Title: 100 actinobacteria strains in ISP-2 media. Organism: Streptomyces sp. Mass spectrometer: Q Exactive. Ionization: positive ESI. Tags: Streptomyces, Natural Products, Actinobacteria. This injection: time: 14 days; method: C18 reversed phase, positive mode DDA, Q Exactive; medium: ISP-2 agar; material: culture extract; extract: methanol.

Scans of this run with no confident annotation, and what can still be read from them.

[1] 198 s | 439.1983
  {"mz": 439.198, "i": 100} C23H27N4O5+ (precursor)
  {"mz": 265.086, "i": 25} C17H13O3+
  {"mz": 114.103, "i": 13} C5H12N3+
  {"mz": 421.187, "i": 11} C23H25N4O4+ loss of H2O
  {"mz": 404.161, "i": 9} C23H22N3O4+ loss of H2O + NH3
  {"mz": 157.109, "i": 8} C6H13N4O+
  {"mz": 291.066, "i": 8} C18H11O4+
  {"mz": 395.208, "i": 7} C22H27N4O3+ loss of CO2
  {"mz": 239.107, "i": 4} C16H15O2+
  {"mz": 115.087, "i": 4} C5H11N2O+
Identity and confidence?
Likely formula C23H26N4O5 ([M+H]+, ion C23H27N4O5+). Estimated probability 0.81.
Chance of each structure for C23H26N4O5 [M+H]+: NC(N)=NCCCCNC(=O)C=Cc1ccc2c(c1)C(C(=O)O)C(c1ccc(O)cc1)O2 0.09; NC(N)=NCCCCNC(=O)C1c2cc(C=CC(=O)O)ccc2OC1c1ccc(O)cc1 0.09; N=C(N)NCCCCNC(=O)C1C(=Cc2ccc(O)cc2)C(=O)OC1c1ccc(O)cc1 (in silico) 0.03; something else 0.79

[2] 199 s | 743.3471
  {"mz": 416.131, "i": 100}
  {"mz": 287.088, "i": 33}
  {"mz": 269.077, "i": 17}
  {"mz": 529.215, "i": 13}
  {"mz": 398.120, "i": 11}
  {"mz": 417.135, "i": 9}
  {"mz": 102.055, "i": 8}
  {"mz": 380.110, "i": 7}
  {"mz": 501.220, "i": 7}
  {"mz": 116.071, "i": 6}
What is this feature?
By mass alone: 116.071 C5H10NO2+, 102.055 C4H8NO2+. Formula: undetermined. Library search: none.

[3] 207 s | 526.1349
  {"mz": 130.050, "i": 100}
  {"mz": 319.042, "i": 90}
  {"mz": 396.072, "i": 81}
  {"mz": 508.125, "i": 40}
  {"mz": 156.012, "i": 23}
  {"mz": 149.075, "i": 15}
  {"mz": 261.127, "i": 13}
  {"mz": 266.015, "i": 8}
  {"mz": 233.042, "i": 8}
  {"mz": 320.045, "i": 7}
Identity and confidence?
Precursor loses H2O to 508.125. By mass alone: 130.050 C5H8NO3+. Formula: undetermined. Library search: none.

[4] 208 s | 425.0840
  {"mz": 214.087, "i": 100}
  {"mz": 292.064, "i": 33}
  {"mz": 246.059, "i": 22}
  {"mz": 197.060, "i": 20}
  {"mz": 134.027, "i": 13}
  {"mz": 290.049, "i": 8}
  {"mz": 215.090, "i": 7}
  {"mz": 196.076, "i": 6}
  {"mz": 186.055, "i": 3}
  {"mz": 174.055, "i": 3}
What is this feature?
Candidate ion formulas, none certain: C18H21N2O6S2+, score 0.36. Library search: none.

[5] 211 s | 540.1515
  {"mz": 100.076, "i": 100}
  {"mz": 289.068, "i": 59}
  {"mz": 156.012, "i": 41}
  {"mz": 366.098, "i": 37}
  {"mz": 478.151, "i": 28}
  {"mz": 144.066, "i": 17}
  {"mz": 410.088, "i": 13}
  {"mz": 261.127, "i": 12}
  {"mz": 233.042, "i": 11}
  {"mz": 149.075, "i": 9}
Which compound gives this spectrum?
By mass alone: 144.066 C6H10NO3+, 100.076 C5H10NO+. Formula: undetermined. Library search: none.

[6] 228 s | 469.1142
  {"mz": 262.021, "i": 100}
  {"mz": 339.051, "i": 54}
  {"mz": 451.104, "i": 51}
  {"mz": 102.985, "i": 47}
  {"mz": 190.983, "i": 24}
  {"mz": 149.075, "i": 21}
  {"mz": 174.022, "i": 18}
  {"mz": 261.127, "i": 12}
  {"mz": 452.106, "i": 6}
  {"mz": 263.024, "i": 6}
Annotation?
Precursor loses H2O to 451.104. Candidate ion formulas, none certain: C20H20F3N4O4S+, score 0.19. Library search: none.

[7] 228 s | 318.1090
  {"mz": 190.050, "i": 100} C10H8NO3+
  {"mz": 301.082, "i": 86} C15H13N2O5+ loss of NH3
  {"mz": 189.066, "i": 58} C10H9N2O2+
  {"mz": 162.055, "i": 27} C9H8NO2+
  {"mz": 318.109, "i": 20} C15H16N3O5+ (precursor)
  {"mz": 257.092, "i": 10} C14H13N2O3+ loss of CH3NO2
  {"mz": 302.086, "i": 10}
  {"mz": 272.103, "i": 10} C14H14N3O3+ loss of CH2O2
  {"mz": 191.054, "i": 7}
  {"mz": 116.050, "i": 3}
Which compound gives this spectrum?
[M+H]+ of C15H15N3O5; best candidate, uncertain: NC(=O)CCC(NC(=O)c1nc2ccccc2cc1O)C(=O)O. Class: Carboxylic acids and derivatives. Estimated probability 0.64.
Chance of each structure for C15H15N3O5 [M+H]+: NC(=O)CCC(NC(=O)c1nc2ccccc2cc1O)C(=O)O 0.64; NC(=O)CCC(NC(=O)c1cc(O)c2ccccc2n1)C(=O)O (in silico) 0.03; something else 0.33

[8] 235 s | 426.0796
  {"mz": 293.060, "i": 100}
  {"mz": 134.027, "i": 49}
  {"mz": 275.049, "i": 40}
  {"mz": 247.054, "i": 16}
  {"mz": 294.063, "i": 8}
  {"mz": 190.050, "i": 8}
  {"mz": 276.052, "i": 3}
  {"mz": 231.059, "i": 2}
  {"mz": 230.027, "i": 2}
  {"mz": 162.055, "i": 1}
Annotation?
Candidate ion formulas, none certain: C17H20N3O6S2+, score 0.20. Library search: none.

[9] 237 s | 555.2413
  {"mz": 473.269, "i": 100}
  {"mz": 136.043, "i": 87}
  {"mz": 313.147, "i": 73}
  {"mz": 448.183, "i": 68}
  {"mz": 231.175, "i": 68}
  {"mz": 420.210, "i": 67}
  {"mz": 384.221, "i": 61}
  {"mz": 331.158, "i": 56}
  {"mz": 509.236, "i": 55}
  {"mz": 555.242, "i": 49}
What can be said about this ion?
Precursor loses CH2O2 to 509.236. Formula: undetermined. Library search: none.

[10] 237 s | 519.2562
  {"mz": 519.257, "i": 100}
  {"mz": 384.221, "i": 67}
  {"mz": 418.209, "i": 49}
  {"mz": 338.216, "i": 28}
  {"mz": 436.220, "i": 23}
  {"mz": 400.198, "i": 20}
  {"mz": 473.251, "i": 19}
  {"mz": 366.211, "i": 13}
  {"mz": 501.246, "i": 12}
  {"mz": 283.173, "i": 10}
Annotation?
Precursor loses H2O to 501.246, CH2O2 to 473.251. Candidate ion formulas, none certain: C24H43N2O6S2+, score 0.40. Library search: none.

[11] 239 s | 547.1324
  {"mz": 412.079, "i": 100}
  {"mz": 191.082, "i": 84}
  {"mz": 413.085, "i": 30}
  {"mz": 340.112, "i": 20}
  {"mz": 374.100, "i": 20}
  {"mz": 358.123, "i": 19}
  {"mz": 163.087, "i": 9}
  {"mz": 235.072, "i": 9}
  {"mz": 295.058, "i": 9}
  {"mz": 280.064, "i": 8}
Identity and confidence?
Candidate ion formulas, none certain: C20H27N4O12S+, score 0.10. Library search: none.

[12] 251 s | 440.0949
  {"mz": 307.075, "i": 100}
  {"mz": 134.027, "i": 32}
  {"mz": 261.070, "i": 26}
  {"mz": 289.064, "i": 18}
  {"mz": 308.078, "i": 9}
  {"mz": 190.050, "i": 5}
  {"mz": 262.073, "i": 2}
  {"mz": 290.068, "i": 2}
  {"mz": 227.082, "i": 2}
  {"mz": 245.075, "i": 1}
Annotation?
Candidate ion formulas, none certain: C18H22N3O6S2+, score 0.57. Top candidate: [M+H]+ of C18H21N3O6S2. Assuming C18H22N3O6S2+: fragment formulas: 307.075 C14H15N2O4S+, 289.064 C14H13N2O3S+, 261.070 C13H13N2O2S+, 190.050 C10H8NO3+, 134.027 C4H8NO2S+. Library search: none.

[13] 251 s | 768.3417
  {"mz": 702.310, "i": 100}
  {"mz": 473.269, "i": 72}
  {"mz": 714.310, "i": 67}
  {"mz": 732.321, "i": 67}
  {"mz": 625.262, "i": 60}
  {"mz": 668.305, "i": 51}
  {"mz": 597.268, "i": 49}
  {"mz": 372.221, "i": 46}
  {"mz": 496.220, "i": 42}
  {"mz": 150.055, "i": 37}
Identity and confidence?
Precursor loses 2 H2O to 732.321, 3 H2O to 714.310. Formula: undetermined. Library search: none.

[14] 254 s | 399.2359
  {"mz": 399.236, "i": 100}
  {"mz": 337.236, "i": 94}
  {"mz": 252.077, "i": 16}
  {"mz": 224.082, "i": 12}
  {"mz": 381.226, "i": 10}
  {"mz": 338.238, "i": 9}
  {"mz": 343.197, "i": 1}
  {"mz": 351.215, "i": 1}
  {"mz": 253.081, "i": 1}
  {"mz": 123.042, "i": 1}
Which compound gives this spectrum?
Precursor loses H2O to 381.226. Formula: undetermined. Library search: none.

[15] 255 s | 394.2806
  {"mz": 323.222, "i": 100} C19H31O4+ loss of H9NO3
  {"mz": 305.212, "i": 36} C19H29O3+ loss of H11NO4
  {"mz": 324.226, "i": 11}
  {"mz": 277.217, "i": 8} C18H29O2+
  {"mz": 287.201, "i": 7}
  {"mz": 295.227, "i": 4} C18H31O3+ loss of CH9NO4
  {"mz": 306.215, "i": 4}
  {"mz": 341.233, "i": 4}
  {"mz": 259.206, "i": 3}
  {"mz": 155.107, "i": 2}
Identity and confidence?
Tentative composition C19H40NO7+. Estimated probability 0.64.
